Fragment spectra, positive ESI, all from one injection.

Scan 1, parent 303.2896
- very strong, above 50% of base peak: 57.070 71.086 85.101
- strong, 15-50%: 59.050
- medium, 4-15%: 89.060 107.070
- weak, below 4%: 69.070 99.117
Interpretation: Tentatively 1-(1-dodecoxypropan-2-yloxy)propan-2-ol, CCCCCCCCCCCCOCC(C)OCC(C)O or a related isomer (C18H38O3, [M+H]+). Retention 10.2 min.
Peaks:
107.070 C4H11O3+ (C14H28 lost)
85.101 C6H13+
71.086 C5H11+
59.050 C3H7O+
57.070 C4H9+
Possible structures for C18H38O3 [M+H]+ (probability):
1-(1-dodecoxypropan-2-yloxy)propan-2-ol, CCCCCCCCCCCCOCC(C)OCC(C)O: 50%
2-(2-dodecoxypropoxy)propan-1-ol, CCCCCCCCCCCCOC(C)COC(C)CO: 8%
2-(2-tetradecoxyethoxy)ethanol, CCCCCCCCCCCCCCOCCOCCO: 3%
not listed: 39%

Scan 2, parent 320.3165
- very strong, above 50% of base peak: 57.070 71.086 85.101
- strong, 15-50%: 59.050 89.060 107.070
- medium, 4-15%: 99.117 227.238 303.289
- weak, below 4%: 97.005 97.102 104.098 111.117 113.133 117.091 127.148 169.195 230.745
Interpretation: C18H42NO3+; most likely C18H38O3 as [M+NH4]+. No structure assigned. Retention 10.2 min.
Peaks:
303.289 C18H39O3+ (NH3 lost)
227.238 C15H31O+ (C3H11NO2 lost)
107.070 C4H11O3+
99.117 C7H15+
85.101 C6H13+
71.086 C5H11+
59.050 C3H7O+
57.070 C4H9+
Possible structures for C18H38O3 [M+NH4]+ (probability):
1-(1-dodecoxypropan-2-yloxy)propan-2-ol, CCCCCCCCCCCCOCC(C)OCC(C)O: 24%
not listed: 76%

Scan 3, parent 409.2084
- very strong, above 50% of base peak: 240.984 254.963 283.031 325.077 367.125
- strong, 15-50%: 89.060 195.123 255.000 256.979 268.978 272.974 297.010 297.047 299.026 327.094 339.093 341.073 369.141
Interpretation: Low-mass fragments fit 89.060 C4H9O2+. No confident formula. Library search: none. Retention 10.2 min.

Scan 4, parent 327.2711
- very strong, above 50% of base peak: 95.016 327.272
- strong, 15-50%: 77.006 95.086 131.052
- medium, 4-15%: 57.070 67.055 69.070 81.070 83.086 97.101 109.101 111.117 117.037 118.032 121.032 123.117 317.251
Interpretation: Low-mass fragments fit 111.117 C8H15+, 109.101 C8H13+, 97.101 C7H13+, 95.086 C7H11+, 83.086 C6H11+, 81.070 C6H9+, 69.070 C5H9+, 67.055 C5H7+, 57.070 C4H9+. No confident formula. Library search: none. Retention 10.0 min.

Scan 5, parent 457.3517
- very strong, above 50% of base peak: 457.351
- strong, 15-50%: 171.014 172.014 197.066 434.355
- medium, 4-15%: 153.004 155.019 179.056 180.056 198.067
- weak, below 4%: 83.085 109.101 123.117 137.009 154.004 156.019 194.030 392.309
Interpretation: The ion is C24H50NaO6+. Another ion of the same compound would help confirm this. Retention 10.1 min.

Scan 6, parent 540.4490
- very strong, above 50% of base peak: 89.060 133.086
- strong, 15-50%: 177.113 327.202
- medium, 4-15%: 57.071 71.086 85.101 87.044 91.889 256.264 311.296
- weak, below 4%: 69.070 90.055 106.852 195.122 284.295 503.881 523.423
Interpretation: Tentatively CCCCCCCCCCCCCCOCCOCCOCCOCCOCCOCCOCCO or a related isomer (C28H58O8, [M+NH4]+). Retention 10.1 min.
Peaks:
327.202 C14H31O8+
256.264 C16H34NO+
87.044 C4H7O2+
85.101 C6H13+
71.086 C5H11+
57.071 C4H9+
Possible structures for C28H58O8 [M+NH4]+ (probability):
CCCCCCCCCCCCCCOCCOCCOCCOCCOCCOCCOCCO: 59%
not listed: 41%

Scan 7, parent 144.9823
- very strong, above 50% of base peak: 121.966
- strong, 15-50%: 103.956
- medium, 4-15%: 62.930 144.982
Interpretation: Reads as inorganic or metal-containing ion. Retention 10.2 min.

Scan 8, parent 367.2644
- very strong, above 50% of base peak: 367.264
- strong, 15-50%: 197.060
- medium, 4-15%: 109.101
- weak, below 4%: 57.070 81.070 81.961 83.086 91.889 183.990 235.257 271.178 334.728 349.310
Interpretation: Formula candidates: C25H35O2+, score 0.59. If C25H35O2+: fragments: 197.060 C13H9O2+, 109.101 C8H13+, 83.086 C6H11+, 81.070 C6H9+, 57.070 C4H9+. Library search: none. Retention 10.0 min.

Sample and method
Sample origin: Mus musculus
Mass spectrometer: Q Exactive
Preparation in this study: Microflow LC on a Q Exactive.
Study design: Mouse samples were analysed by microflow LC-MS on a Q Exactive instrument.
Method: microflow LC, Q Exactive
Dataset: 07192021 samples QE data
Keywords: mouse
MassIVE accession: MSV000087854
